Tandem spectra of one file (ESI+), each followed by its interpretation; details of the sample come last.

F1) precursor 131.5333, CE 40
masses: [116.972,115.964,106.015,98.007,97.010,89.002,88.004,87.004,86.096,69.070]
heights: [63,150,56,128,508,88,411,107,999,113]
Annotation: No confident match or formula. The spectrum may be mixed. It comes off at 10.9 min.

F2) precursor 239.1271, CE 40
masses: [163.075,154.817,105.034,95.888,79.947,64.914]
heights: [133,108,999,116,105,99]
label: ["C10H11O2+",null,"C7H5O+",null,null,null]
Annotation: Tentative composition C13H19O4+. (p = 0.71). It comes off at 10.9 min.

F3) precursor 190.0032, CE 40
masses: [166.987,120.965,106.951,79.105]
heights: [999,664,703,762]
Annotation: Likely inorganic or metal-containing ion. (p = 0.65). It comes off at 10.9 min.

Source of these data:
Source: Canis lupus familiaris
MS platform: Thermo Q Exactive Orbitrap
This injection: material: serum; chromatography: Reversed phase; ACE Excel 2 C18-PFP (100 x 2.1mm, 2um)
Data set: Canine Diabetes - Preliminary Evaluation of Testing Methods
